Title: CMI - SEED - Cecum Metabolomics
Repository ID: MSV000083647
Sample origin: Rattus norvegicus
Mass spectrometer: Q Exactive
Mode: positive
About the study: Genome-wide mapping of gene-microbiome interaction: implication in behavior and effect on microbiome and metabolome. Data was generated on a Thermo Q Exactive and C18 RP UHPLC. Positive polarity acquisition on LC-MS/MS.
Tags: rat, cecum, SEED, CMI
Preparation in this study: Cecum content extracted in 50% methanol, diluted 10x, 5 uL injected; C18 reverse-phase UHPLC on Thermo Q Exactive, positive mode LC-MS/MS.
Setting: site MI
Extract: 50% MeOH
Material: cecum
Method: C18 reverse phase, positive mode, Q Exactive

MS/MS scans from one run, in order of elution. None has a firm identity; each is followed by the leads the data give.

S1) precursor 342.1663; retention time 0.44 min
m_z=70.065, relInt=999, ion=C4H8N+; m_z=227.102, relInt=483, ion=C10H15N2O4+; m_z=199.107, relInt=450, ion=C9H15N2O3+; m_z=116.070, relInt=184, ion=C5H10NO2+; m_z=342.165, relInt=130, ion=C15H24N3O6+ (precursor); m_z=84.081, relInt=34; m_z=110.072, relInt=29
Result: Likely Pro-Glu-Pro, O=C(O)CCC(NC(=O)C1CCCN1)C(=O)N1CCCC1C(=O)O or a close isomer (C15H23N3O6, [M+H]+). Class: Polypeptides. Estimated probability 0.73.
Possible structures for C15H23N3O6 [M+H]+ (probability): Pro-Glu-Pro, O=C(O)CCC(NC(=O)C1CCCN1)C(=O)N1CCCC1C(=O)O (73%); other (27%)

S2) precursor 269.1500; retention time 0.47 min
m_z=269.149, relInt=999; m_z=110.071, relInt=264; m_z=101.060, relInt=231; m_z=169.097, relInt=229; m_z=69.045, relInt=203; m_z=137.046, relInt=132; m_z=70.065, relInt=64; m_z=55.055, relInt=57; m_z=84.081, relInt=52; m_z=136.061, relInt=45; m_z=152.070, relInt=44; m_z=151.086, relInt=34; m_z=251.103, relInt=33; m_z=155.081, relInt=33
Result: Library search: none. No confident formula. Fragments with one fitting formula: 169.097 C8H13N2O2+, 155.081 C7H11N2O2+, 151.086 C8H11N2O+, 136.061 C5H6N5+, 110.071 C5H8N3+, 101.060 C5H9O2+, 84.081 C5H10N+, 70.065 C4H8N+, 69.045 C3H5N2+, 55.055 C4H7+.

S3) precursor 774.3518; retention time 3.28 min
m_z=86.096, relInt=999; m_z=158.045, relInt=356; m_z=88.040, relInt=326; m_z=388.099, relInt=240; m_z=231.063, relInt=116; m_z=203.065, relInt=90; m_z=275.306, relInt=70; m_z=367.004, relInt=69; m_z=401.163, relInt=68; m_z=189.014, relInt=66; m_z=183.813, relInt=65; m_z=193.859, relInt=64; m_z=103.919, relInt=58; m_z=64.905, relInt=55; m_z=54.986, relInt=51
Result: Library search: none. No confident formula. Fragments with one fitting formula: 88.040 C3H6NO2+, 86.096 C5H12N+.

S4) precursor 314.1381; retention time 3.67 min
m_z=177.055, relInt=999, ion=C10H9O3+ feruloyl acylium; m_z=121.065, relInt=370, ion=C8H9O+ (piece *CCc1ccc(O)cc1); m_z=145.028, relInt=327, ion=C9H5O2+; m_z=314.138, relInt=213, ion=C18H20NO4+ (precursor); m_z=156.077, relInt=200; m_z=108.044, relInt=135, ion=C6H6NO+; m_z=85.065, relInt=135, ion=C5H9O+; m_z=158.007, relInt=121; m_z=95.086, relInt=52, ion=C7H11+; m_z=253.194, relInt=50; m_z=107.085, relInt=48, ion=C8H11+; m_z=93.070, relInt=46, ion=C7H9+; m_z=295.204, relInt=46; m_z=119.085, relInt=44, ion=C9H11+; m_z=157.080, relInt=41; m_z=171.117, relInt=40, ion=C13H15+; m_z=237.165, relInt=37; m_z=147.117, relInt=36; m_z=145.101, relInt=35; m_z=178.058, relInt=35; m_z=271.204, relInt=33; m_z=251.180, relInt=33; m_z=197.132, relInt=33; m_z=80.948, relInt=32; m_z=109.101, relInt=32; m_z=131.085, relInt=31; m_z=105.070, relInt=30; m_z=296.207, relInt=30
Result: Likely feruloyltyramine, COc1cc(C=CC(=O)NCCc2ccc(O)cc2)ccc1O (C18H19NO4, [M+H]+). Class: Phenols. Estimated probability 0.79.
Possible structures for C18H19NO4 [M+H]+ (probability): feruloyltyramine, COc1cc(C=CC(=O)NCCc2ccc(O)cc2)ccc1O (79%); other (21%)

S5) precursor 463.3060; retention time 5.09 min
m_z=271.206, relInt=999, ion=C19H27O+; m_z=253.195, relInt=490, ion=C19H25+; m_z=75.027, relInt=301; m_z=272.210, relInt=95; m_z=337.248, relInt=86; m_z=92.053, relInt=84; m_z=463.309, relInt=81, ion=C27H43O6+ (precursor); m_z=317.246, relInt=75; m_z=70.095, relInt=61; m_z=353.113, relInt=60; m_z=100.934, relInt=57; m_z=60.930, relInt=56; m_z=87.949, relInt=52
Result: Likely formula C27H42O6 ([M+H]+, ion C27H43O6+). A better scan would help confirm this. Estimated probability 0.74.

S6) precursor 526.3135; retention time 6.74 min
m_z=341.305, relInt=999, ion=C21H41O3+; m_z=88.039, relInt=754, ion=C3H6NO2+; m_z=106.050, relInt=382, ion=C3H8NO3+; m_z=155.010, relInt=338, ion=C3H8O5P+; m_z=60.045, relInt=155, ion=C2H6NO+; m_z=71.086, relInt=139, ion=C5H11+; m_z=57.070, relInt=121, ion=C4H9+; m_z=342.309, relInt=74; m_z=95.086, relInt=70, ion=C7H11+; m_z=81.070, relInt=68, ion=C6H9+; m_z=98.984, relInt=57, ion=H4O4P+; m_z=109.101, relInt=47, ion=C8H13+; m_z=184.073, relInt=43, ion=C5H15NO4P+; m_z=97.101, relInt=41, ion=C7H13+; m_z=354.301, relInt=39; m_z=267.268, relInt=38; m_z=85.101, relInt=36; m_z=65.002, relInt=26
Result: A weak lead: LPS 18:0, C24H48NO9P, [M+H]+. Estimated probability 0.68.

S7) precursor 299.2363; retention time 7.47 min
m_z=299.236, relInt=999, ion=C21H31O+ (precursor); m_z=81.070, relInt=219, ion=C6H9+; m_z=107.085, relInt=111, ion=C8H11+; m_z=95.086, relInt=90, ion=C7H11+; m_z=187.148, relInt=84, ion=C14H19+; m_z=93.070, relInt=82, ion=C7H9+; m_z=159.117, relInt=65, ion=C12H15+; m_z=120.047, relInt=56; m_z=172.065, relInt=54; m_z=161.132, relInt=52, ion=C12H17+; m_z=105.070, relInt=52, ion=C8H9+; m_z=96.997, relInt=48; m_z=69.039, relInt=43; m_z=62.932, relInt=37
Result: Likely formula C21H30O ([M+H]+, ion C21H31O+). Class: Steroids and steroid derivatives. Estimated probability 0.80.
Possible structures for C21H32O2 [M+H-H2O]+ (probability): 5beta-pregnan-3,20-dione, CC(=O)C1CCC2C3CCC4CC(=O)CCC4(C)C3CCC12C (14%); other (86%)

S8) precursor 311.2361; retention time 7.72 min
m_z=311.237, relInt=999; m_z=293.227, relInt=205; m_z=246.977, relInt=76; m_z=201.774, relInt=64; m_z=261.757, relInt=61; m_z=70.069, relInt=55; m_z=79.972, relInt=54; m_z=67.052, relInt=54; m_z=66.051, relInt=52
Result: Tentative composition C22H31O+.

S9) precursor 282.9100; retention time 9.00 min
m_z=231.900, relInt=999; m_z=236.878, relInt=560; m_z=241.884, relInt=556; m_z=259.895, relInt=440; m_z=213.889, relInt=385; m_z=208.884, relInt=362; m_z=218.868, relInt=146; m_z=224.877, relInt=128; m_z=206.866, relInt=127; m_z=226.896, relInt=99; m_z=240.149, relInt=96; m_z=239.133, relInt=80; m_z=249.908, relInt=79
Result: Likely inorganic or metal-containing ion. Estimated probability 0.80.

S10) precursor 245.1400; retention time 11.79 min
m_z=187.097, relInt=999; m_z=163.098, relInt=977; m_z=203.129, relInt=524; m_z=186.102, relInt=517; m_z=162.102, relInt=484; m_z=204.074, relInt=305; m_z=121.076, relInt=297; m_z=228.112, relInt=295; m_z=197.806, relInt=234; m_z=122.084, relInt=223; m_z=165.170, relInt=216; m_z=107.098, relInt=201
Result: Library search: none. No confident formula. Losses from the precursor: NH3 to 228.112, C2H2O to 203.129. Fragments with one fitting formula: 163.098 C8H11N4+, 162.102 C9H12N3+, 121.076 C7H9N2+.
